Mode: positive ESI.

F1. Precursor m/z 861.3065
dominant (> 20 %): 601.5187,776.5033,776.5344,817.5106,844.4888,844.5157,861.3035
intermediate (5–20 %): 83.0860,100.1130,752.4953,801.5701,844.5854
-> By mass alone: 100.1130 C6H14N+, 83.0860 C6H11+. No confident formula. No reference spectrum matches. RT = 5.5 min

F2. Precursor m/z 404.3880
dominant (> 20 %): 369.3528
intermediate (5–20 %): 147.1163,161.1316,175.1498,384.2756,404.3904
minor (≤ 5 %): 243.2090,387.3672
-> Precursor loses H2O + NH3 to 369.3528. Candidate ion formulas, none certain: C27H50NO+ (score 0.78, explains 49%). If right, neutral C27H49NO, [M+H]+. Assuming C27H50NO+: assigned ions: 369.3528 C27H45+, 147.1163 C11H15+. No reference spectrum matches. RT = 6.0 min

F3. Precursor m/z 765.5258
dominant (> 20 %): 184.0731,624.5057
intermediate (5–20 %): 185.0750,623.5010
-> The ion is C43H75NO8P+. Likely class: Glycerophospholipids. What was isolated is the M+1 isotope of that ion. Confidence 0.96. RT = 6.0 min

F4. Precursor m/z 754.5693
dominant (> 20 %): 754.5705 [C43H81NO7P+ precursor]
intermediate (5–20 %): 184.0742 [C5H15NO4P+],582.5411
minor (≤ 5 %): 253.2579,313.2778,580.5377,581.5391,599.4941 [C38H65NO4+•],599.5150 [C36H72O4P+],599.5349,613.5156,613.5352 [C37H74O4P+]
-> Tentative composition C43H81NO7P+. Confidence 0.62. RT = 6.3 min

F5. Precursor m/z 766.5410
dominant (> 20 %): 184.0733 [C5H15NO4P+],625.5176
intermediate (5–20 %): 339.2896 [C21H39O3+],526.3285 [C28H49NO6P+]
-> The ion is C43H77NO8P+. Likely class: Glycerophospholipids. Confidence 1.00. RT = 6.4 min

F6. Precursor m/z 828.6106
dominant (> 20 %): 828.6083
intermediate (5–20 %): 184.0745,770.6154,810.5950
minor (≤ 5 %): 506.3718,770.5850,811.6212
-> C46H87NO9P+; most likely C46H86NO9P as [M+H]+. No structure assigned. RT = 6.8 min

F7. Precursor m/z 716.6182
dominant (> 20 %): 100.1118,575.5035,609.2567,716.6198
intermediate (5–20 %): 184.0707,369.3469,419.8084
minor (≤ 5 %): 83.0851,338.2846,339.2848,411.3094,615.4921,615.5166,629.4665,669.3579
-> By mass alone: 100.1118 C6H14N+, 83.0851 C6H11+. No confident formula. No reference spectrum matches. RT = 7.5 min

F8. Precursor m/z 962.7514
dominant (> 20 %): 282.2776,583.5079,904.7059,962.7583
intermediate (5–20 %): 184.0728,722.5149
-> Tentative composition C57H105NO8P+. RT = 8.2 min

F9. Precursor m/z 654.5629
dominant (> 20 %): 355.2855 [C21H39O4+],381.2997 [C23H41O4+],549.4874 [C35H65O4+],577.5172 [C37H69O4+ (loss of C2H7NO2)],636.6239,654.5638 [C39H76NO6+ precursor]
intermediate (5–20 %): 264.2667,300.2885 [C18H38NO2+],339.2817,354.3711,383.3130,409.3327 [C25H45O4+],618.6119
minor (≤ 5 %): 265.2560,282.2785 [C18H36NO+],318.2973,353.2715,437.3655 [C27H49O4+],619.5404,619.5692
-> Tentative composition C39H76NO6+. Confidence 0.83. RT = 8.4 min

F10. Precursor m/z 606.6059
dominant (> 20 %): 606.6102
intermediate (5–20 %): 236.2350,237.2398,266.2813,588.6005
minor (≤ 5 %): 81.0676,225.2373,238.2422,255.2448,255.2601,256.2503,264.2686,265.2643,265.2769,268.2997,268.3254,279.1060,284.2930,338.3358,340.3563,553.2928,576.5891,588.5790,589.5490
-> Tentative composition C40H78NO2+. What was isolated is the M+2 isotope of that ion. RT = 8.5 min

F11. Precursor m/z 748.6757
dominant (> 20 %): 631.6196 [C46H79+],649.6281 [C46H81O+ (loss of CH9NO4)]
intermediate (5–20 %): 262.2541 [C18H32N+],263.2562,613.6083,630.6158 [C42H80NO2+],648.6321 [C42H82NO3+]
-> Tentative composition C47H90NO5+. Confidence 0.65. RT = 8.5 min

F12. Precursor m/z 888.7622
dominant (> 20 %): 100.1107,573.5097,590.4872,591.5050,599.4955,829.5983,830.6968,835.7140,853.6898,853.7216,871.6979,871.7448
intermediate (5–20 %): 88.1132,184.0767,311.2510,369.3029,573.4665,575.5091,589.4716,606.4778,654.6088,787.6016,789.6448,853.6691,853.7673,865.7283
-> Tentative composition C55H102NO7+. RT = 8.7 min

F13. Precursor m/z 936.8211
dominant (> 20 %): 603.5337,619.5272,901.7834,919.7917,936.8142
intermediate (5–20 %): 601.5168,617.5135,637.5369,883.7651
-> Precursor loses H2O + NH3 to 901.7834. No confident formula. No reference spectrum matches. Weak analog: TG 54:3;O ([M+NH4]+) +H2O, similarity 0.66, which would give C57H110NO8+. RT = 9.1 min

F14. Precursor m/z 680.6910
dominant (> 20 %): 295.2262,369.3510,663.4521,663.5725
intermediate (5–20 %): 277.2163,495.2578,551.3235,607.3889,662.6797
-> C44H90NO3+; most likely C44H89NO3 as [M+H]+. No structure assigned. RT = 9.4 min

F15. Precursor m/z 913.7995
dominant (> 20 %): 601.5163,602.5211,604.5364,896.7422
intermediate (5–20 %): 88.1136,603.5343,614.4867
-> Tentative composition C58H106NO6+. What was isolated is the M+1 isotope of that ion. RT = 9.8 min

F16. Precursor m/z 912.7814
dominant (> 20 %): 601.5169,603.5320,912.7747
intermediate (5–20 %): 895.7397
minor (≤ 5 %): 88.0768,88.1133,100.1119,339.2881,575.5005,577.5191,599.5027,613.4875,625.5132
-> By mass alone: 100.1119 C6H14N+, 88.1133 C5H14N+, 88.0768 C4H10NO+. No confident formula. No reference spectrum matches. RT = 9.8 min

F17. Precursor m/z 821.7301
dominant (> 20 %): 821.7308 [C50H97N2O6+ precursor]
intermediate (5–20 %): 520.4401 [C32H58NO4+],521.4482 [C32H59NO4+•],522.4556 [C32H60NO4+],523.4622,524.4637,547.4639 [C34H61NO4+•],548.4673 [C34H62NO4+],549.4780 [C34H63NO4+•],550.4780,575.4952 [C36H65NO4+•],576.4991 [C36H66NO4+],577.5059 [C36H67NO4+•],603.5247 [C38H69NO4+•],604.5278 [C38H70NO4+],804.6986
minor (≤ 5 %): 519.4423 [C33H59O4+],525.4783,545.4558 [C30H61N2O6+],546.4601,551.4964,552.4961 [C34H66NO4+],573.4892,574.4905,578.5121 [C36H68NO4+],601.5201 [C34H69N2O6+],602.5212,786.6855
-> Tentative composition C50H97N2O6+. Another ion of the same compound would help confirm this. Confidence 0.75. RT = 9.9 min

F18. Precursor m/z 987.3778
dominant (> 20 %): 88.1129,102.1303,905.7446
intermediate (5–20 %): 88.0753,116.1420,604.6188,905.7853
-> By mass alone: 88.1129 C5H14N+, 88.0753 C4H10NO+. No confident formula. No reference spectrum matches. RT = 10.4 min

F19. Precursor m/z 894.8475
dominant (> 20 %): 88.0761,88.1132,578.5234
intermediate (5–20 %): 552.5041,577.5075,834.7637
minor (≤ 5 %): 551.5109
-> Tentative composition C56H112NO6+. Confidence 0.85. RT = 10.5 min

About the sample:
Organism or sample type: Homo sapiens
Run details: clinical group: healthy control; material: plasma; method: reversed-phase LC-MS, positive mode, QTOF; treatment: rest
Dataset: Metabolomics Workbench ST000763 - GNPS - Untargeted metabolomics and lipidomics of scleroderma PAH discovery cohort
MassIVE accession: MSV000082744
